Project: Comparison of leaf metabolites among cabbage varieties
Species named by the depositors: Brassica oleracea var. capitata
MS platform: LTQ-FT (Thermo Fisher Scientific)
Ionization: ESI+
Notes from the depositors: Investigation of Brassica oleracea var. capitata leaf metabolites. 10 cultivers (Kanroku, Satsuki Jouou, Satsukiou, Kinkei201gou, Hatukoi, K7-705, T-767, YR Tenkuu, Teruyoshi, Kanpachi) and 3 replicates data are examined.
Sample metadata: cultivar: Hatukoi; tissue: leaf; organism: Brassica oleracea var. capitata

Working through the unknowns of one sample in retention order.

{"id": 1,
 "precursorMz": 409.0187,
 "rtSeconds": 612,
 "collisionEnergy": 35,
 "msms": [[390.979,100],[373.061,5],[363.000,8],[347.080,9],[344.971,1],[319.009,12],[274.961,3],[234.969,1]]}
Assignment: Likely inorganic or metal-containing ion. This scan alone may not settle the call.

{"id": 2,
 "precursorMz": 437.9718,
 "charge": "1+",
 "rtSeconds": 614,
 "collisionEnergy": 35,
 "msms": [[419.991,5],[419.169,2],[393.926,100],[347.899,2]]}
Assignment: Likely inorganic or metal-containing ion.

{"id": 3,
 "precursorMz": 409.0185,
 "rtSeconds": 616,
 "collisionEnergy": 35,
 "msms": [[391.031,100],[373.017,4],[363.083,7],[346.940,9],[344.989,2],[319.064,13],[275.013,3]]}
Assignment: Likely inorganic or metal-containing ion. This scan alone may not settle the call.

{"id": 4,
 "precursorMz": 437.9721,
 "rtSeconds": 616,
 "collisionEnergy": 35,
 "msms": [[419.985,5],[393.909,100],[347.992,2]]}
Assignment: Likely inorganic or metal-containing ion. This scan alone may not settle the call.

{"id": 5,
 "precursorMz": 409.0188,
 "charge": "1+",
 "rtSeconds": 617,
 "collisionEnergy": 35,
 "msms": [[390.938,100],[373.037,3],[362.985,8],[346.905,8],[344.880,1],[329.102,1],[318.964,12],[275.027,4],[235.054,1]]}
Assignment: Likely inorganic or metal-containing ion.

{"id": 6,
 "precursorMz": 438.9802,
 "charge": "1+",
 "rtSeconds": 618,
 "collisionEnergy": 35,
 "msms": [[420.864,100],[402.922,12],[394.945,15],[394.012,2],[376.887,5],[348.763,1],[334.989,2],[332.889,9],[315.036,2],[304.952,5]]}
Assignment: Likely inorganic or metal-containing ion. This scan alone may not settle the call.

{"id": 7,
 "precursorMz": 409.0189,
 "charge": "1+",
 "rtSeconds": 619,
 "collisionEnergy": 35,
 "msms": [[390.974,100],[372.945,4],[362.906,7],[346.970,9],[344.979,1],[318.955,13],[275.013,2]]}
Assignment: Likely inorganic or metal-containing ion. This scan alone may not settle the call.

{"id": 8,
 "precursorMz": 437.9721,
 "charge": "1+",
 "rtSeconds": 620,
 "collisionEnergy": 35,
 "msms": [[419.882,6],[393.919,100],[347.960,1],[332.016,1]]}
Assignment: Likely inorganic or metal-containing ion. This scan alone may not settle the call.

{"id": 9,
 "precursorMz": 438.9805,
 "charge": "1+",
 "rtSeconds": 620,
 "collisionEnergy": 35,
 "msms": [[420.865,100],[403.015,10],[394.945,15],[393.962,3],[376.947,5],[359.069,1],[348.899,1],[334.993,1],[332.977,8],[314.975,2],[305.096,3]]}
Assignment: Likely inorganic or metal-containing ion. This scan alone may not settle the call.

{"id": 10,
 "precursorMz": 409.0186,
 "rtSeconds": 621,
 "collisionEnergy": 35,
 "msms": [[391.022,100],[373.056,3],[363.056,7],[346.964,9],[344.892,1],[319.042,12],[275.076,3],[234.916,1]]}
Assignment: Likely inorganic or metal-containing ion. This scan alone may not settle the call.

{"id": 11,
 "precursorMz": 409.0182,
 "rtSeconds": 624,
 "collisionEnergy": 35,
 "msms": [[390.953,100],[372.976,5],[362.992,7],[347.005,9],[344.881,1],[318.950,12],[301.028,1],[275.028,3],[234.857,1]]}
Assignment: Likely inorganic or metal-containing ion. This scan alone may not settle the call.

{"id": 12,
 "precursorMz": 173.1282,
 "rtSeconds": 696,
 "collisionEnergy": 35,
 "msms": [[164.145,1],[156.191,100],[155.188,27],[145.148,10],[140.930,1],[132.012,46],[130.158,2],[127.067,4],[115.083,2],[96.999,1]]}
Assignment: Composition C8H17N2O2+; not identified further. This scan alone may not settle the call. Some main peaks are unassigned, so the spectrum may be mixed.

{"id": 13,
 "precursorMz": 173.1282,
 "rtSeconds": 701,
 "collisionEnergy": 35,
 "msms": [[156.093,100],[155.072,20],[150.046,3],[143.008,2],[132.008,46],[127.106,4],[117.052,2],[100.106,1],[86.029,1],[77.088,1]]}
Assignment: Best ion formula, uncertain: C8H17N2O2+. This scan alone may not settle the call. Some main peaks are unassigned, so the spectrum may be mixed.

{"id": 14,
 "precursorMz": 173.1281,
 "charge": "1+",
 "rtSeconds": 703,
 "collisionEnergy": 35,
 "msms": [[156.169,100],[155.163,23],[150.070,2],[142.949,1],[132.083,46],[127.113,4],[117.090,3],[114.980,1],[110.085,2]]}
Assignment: Best ion formula, uncertain: C8H17N2O2+. This scan alone may not settle the call. Some main peaks are unassigned, so the spectrum may be mixed.

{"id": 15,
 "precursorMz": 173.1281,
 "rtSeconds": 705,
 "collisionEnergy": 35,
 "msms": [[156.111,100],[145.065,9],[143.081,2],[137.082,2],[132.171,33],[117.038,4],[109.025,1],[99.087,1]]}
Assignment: Best ion formula, uncertain: C8H17N2O2+. This scan alone may not settle the call. Some main peaks are unassigned, so the spectrum may be mixed.
